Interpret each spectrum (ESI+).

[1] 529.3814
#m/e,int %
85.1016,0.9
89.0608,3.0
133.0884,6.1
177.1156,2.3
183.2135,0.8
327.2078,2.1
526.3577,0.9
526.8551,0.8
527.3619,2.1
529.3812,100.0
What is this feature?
Fragments with one fitting formula: 89.0608 C4H9O2+, 85.1016 C6H13+. Often a marker: 89.0608 (polyethylene glycol unit); isomers are possible. It comes off at 7.7 min.

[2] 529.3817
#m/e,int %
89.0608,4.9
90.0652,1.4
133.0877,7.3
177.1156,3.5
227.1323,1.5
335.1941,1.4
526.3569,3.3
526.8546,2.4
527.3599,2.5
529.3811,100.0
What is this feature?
Fragments with one fitting formula: 89.0608 C4H9O2+. Often a marker: 89.0608 (polyethylene glycol unit); isomers are possible. It comes off at 7.8 min.

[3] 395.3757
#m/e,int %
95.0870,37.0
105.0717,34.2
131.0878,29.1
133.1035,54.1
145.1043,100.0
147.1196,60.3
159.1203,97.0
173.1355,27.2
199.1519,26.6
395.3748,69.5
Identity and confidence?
Fragments with one fitting formula: 95.0870 C7H11+. It comes off at 7.8 min.

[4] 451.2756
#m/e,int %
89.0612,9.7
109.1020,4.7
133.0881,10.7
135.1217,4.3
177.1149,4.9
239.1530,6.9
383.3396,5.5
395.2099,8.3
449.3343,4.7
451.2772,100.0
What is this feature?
Fragments with one fitting formula: 109.1020 C8H13+. It comes off at 7.9 min.

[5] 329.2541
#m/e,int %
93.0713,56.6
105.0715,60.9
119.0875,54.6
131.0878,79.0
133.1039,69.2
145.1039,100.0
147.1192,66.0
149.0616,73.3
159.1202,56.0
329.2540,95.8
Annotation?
Fragments with one fitting formula: 93.0713 C7H9+. It comes off at 7.9 min.

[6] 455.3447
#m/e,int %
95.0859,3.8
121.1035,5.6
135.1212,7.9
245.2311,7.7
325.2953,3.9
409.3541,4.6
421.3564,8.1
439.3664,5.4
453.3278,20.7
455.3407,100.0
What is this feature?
Neutral losses: H2S to 421.3564. Fragments with one fitting formula: 95.0859 C7H11+. It comes off at 8.0 min.

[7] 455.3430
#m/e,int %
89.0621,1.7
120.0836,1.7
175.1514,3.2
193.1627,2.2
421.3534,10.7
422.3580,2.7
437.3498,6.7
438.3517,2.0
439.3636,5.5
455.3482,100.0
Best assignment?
Neutral losses: H2S to 421.3534. It comes off at 8.0 min.

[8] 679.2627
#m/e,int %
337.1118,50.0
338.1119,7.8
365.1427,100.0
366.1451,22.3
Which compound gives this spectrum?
Ranked ion formulas (unconfirmed): C33H43O15+ (88% of fragment height). It comes off at 8.2 min.

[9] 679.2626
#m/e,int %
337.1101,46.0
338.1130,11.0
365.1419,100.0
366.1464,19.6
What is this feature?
Ranked ion formulas (unconfirmed): C33H43O15+ (88% of fragment height). It comes off at 8.3 min.

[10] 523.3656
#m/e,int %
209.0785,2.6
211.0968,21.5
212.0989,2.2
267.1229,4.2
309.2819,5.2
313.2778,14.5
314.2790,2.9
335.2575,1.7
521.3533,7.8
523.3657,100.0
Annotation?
Ion formula probably C28H52NaO7+. This scan alone may not settle the call. It comes off at 8.6 min.

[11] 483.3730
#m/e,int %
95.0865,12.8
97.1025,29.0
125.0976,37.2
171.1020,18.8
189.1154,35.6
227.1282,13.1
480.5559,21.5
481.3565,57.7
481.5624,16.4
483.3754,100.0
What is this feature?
Fragments with one fitting formula: 125.0976 C8H13O+, 97.1025 C7H13+, 95.0865 C7H11+. It comes off at 8.6 min.

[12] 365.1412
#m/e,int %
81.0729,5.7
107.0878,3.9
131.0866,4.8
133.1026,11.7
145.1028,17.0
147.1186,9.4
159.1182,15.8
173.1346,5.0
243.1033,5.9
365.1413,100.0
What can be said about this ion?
Fragments with one fitting formula: 131.0866 C10H11+. It comes off at 8.8 min.

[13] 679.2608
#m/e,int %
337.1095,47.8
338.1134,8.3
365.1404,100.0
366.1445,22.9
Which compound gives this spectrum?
Ranked ion formulas (unconfirmed): C33H43O15+ (86% of fragment height). It comes off at 8.8 min.

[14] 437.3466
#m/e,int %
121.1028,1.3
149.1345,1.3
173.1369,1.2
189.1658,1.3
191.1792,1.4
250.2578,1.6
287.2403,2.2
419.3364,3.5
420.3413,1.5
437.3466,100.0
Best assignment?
Neutral losses: H2O to 419.3364. It comes off at 8.9 min.

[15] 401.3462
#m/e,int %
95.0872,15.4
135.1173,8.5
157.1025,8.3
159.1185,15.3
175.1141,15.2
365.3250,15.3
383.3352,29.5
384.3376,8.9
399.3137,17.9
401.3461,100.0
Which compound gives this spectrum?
Neutral losses: H2O to 383.3352, 2 H2O to 365.3250. Fragments with one fitting formula: 135.1173 C10H15+. It comes off at 8.9 min.

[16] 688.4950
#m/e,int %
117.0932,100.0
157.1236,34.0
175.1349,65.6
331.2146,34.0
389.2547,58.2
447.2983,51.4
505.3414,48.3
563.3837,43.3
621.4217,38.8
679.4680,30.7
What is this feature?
Fragments with one fitting formula: 157.1236 C9H17O2+. It comes off at 9.0 min.

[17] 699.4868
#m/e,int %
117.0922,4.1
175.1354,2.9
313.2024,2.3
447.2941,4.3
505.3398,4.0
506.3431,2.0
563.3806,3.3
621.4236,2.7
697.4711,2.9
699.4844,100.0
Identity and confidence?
Fragments with one fitting formula: 117.0922 C6H13O2+. It comes off at 9.0 min.

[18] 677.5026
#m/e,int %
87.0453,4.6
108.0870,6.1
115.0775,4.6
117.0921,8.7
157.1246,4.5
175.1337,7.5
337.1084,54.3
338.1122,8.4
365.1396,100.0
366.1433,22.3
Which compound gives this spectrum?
Ion formula probably C37H70N2NaO7+. This scan alone may not settle the call. It comes off at 9.1 min.

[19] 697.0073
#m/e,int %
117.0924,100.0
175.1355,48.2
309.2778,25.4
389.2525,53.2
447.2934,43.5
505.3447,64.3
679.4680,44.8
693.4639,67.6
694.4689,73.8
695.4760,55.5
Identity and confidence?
Fragments with one fitting formula: 117.0924 C6H13O2+. It comes off at 9.1 min.

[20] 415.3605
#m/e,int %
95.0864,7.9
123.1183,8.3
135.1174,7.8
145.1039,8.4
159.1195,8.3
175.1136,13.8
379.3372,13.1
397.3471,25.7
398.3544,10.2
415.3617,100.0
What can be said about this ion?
Ranked ion formulas (unconfirmed): C25H51O2S+ (91% of fragment height). Neutral losses: 2 H2O to 379.3372. Fragments with one fitting formula: 135.1174 C10H15+, 123.1183 C9H15+, 95.0864 C7H11+. It comes off at 9.1 min.

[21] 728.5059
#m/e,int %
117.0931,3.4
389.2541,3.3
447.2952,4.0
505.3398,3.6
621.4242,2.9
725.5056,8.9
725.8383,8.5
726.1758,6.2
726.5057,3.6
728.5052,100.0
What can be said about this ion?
No confident match or formula. It comes off at 9.2 min.

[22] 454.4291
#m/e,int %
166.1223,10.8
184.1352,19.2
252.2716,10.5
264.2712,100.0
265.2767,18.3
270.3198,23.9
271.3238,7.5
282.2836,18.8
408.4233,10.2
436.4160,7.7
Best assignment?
The ion is C28H56NO3+. This scan alone may not settle the call. It comes off at 9.2 min.

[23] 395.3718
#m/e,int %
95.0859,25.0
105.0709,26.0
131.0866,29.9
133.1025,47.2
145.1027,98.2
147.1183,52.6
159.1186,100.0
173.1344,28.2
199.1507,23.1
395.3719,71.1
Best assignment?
Fragments with one fitting formula: 131.0866 C10H11+, 105.0709 C8H9+, 95.0859 C7H11+. It comes off at 9.2 min.

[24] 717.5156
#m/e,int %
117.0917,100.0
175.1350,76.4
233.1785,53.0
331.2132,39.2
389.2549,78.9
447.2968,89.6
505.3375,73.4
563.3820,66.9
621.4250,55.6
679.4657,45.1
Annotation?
Ranked ion formulas (unconfirmed): C40H69N4O7+ (91% of fragment height). It comes off at 9.3 min.

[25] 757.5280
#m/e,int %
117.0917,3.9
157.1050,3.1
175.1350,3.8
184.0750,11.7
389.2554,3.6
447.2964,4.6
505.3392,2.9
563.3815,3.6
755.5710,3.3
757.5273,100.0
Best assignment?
Ion formula probably C42H75N2NaO6P+. This ion alone may not settle the call. It comes off at 9.4 min.
Peak formulas, by exact mass: 117.0917 = C6H13O2+; 757.5273 = precursor

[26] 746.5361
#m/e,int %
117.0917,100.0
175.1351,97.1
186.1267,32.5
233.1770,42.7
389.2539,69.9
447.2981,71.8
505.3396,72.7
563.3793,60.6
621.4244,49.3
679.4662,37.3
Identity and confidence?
Ranked ion formulas (unconfirmed): C40H76NO11+ (91% of fragment height). It comes off at 9.4 min.

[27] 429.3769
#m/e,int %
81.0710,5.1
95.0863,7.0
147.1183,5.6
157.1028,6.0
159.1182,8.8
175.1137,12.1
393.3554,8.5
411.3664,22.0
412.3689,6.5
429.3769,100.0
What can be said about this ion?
The ion is C29H49O2+. Class: Steroids and steroid derivatives. It comes off at 9.4 min.
Peak formulas, by exact mass: 81.0710 = C6H9+; 95.0863 = C7H11+; 147.1183 = C11H15+; 159.1182 = C12H15+; 429.3769 = precursor

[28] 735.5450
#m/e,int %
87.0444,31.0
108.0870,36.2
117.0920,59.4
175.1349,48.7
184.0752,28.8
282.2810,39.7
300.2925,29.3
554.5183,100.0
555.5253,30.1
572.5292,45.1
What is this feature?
Ion formula probably C42H76N2O6P+. This scan alone may not settle the call. It comes off at 9.4 min.
Peak formulas, by exact mass: 87.0444 = C4H7O2+; 117.0920 = C6H13O2+; 184.0752 = C12H10NO+; 282.2810 = C18H36NO+; 300.2925 = C18H38NO2+

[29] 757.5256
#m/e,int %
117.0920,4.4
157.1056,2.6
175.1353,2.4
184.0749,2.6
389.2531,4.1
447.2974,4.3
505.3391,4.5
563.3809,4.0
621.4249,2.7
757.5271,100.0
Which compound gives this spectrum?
Ion formula probably C42H75N2NaO6P+. This ion alone may not settle the call. It comes off at 9.4 min.
Peak formulas, by exact mass: 117.0920 = C6H13O2+; 757.5271 = precursor

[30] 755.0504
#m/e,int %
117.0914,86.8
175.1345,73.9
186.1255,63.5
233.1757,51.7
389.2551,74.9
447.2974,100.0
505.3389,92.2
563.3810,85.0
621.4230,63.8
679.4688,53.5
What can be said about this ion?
No annotation. It comes off at 9.4 min.

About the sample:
Source: Homo sapiens
Mass spectrometer: maXis
Preparation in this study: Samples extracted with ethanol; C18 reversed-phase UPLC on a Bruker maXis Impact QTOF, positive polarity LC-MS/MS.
Clinical group: healthy late preterm infant
Method: C18 RP-UPLC maXis Impact positive mode
Material: feces
Keywords: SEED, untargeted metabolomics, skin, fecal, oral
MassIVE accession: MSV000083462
